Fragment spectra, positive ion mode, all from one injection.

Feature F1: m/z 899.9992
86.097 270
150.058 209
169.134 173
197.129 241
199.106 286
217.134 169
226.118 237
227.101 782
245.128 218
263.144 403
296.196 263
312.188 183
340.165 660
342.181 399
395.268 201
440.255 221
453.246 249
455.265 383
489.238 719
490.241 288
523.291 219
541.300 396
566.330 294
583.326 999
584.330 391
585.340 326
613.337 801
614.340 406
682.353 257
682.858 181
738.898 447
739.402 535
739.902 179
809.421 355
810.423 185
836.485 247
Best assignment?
Low-mass fragments fit 169.134 C9H17N2O+, 86.097 C5H12N+. Possible markers: 86.097 (leucine or isoleucine immonium). Formula: undetermined. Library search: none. RT = 5.5 min

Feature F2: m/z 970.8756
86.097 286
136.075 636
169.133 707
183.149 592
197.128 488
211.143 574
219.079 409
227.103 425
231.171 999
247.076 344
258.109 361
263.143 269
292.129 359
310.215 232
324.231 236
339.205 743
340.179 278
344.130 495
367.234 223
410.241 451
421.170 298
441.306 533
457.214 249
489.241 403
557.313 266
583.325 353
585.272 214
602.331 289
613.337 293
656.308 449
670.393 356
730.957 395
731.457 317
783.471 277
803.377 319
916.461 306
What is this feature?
Low-mass fragments fit 86.097 C5H12N+. Possible markers: 86.097 (leucine or isoleucine immonium). Formula: undetermined. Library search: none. RT = 5.6 min

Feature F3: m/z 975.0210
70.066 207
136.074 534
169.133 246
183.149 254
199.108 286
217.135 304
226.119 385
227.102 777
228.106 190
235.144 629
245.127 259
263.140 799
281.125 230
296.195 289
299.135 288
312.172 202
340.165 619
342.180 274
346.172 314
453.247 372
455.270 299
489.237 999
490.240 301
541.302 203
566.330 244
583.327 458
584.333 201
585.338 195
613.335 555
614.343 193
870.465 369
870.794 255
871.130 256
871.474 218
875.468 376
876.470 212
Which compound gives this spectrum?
Low-mass fragments fit 70.066 C4H8N+. Possible markers: 70.066 (proline immonium). Formula: undetermined. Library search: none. RT = 5.6 min

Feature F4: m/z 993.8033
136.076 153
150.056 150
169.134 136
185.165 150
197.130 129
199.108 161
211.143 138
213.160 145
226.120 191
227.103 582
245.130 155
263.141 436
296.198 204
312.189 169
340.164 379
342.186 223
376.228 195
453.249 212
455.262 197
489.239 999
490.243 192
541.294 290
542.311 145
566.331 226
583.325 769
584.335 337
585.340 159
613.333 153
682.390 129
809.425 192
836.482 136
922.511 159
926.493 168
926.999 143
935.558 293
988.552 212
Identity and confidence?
Low-mass fragments fit 169.134 C9H17N2O+, 136.076 C8H10NO+. Possible markers: 136.076 (tyrosine immonium). Formula: undetermined. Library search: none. RT = 5.7 min

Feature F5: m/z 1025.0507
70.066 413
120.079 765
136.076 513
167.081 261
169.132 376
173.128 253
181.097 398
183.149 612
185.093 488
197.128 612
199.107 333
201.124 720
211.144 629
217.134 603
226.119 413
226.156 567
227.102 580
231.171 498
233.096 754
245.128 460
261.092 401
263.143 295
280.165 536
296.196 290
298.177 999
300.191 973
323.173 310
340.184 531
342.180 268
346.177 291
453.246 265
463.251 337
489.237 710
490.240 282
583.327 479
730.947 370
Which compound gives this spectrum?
Low-mass fragments fit 70.066 C4H8N+. Possible markers: 70.066 (proline immonium). Formula: undetermined. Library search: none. RT = 5.7 min

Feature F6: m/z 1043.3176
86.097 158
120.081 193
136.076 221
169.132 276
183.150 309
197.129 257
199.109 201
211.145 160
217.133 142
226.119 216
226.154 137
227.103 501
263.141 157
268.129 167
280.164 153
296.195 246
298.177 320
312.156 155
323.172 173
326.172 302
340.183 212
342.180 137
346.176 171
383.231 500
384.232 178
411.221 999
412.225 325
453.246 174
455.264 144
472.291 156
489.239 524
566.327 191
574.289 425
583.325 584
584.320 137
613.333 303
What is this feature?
Low-mass fragments fit 136.076 C8H10NO+, 120.081 C8H10N+, 86.097 C5H12N+. Possible markers: 136.076 (tyrosine immonium), 120.081 (phenylalanine immonium), 86.097 (leucine or isoleucine immonium). Formula: undetermined. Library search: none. RT = 5.8 min

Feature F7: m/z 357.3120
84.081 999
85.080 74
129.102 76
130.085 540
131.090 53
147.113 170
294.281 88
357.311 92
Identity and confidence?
Likely formula C20H40N2O3 ([M+H]+, ion C20H41N2O3+). (p = 0.99). RT = 6.3 min.
Possible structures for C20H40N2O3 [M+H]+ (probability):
  N6-myristoyl lysine, CCCCCCCCCCCCCC(=O)NCCCCC(N)C(=O)O, p=13%
  Lys-C14:0, CCCCCCCCCCCCCC(=O)NC(CCCCN)C(=O)O, p=13%
  none of these, p=74%
Annotated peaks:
  84.081 C5H10N+
  129.102 C6H13N2O+
  130.085 C6H12NO2+
  147.113 C6H15N2O2+
  357.311 C20H41N2O3+ precursor

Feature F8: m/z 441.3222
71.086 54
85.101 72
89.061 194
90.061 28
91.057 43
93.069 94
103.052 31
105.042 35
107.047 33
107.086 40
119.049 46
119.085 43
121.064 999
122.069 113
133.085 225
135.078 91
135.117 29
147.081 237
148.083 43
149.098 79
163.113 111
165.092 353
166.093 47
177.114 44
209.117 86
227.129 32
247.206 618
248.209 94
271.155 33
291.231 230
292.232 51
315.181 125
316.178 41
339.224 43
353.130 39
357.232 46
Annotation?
[M+H]+ of C25H44O6; a weak lead is CCCCCCCCCc1ccc(OCCOCCOCCOCCOCCO)cc1 or something close to it. (p = 0.52). RT = 7.7 min.
Possible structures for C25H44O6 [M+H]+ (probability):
  CCCCCCCCCc1ccc(OCCOCCOCCOCCOCCO)cc1, p=21%
  CCCCCCC(C)(C)c1ccc(OCCOCCOCCOCCOCCO)cc1, p=9%
  CCC(C)CCC(CC)c1ccc(OCCOCCOCCOCCOCCO)cc1, p=4%
  none of these, p=66%
Annotated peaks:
  71.086 C5H11+
  85.101 C6H13+
  93.069 C7H9+
  119.049 C8H7O+
  119.085 C9H11+
  121.064 C8H9O+
  147.081 C10H11O+
  165.092 C10H13O2+
  209.117 C12H17O3+
  247.206 C17H27O+
  291.231 C19H31O2+
  315.181 C16H27O6+

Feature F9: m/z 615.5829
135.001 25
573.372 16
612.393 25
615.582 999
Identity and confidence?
Composition C38H76N2NaO2+; not identified further. This ion alone may not settle the call. RT = 11.8 min

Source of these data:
Source given for the study: food metagenome
Acquired on: maXis
Extract: ethanol-water (19:1)
Method: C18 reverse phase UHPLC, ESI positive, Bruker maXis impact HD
Setting: solid material, frozen
Material: Cheese_goat_hard
Study: GFOP - Food - Beverage - Data set 1
Repository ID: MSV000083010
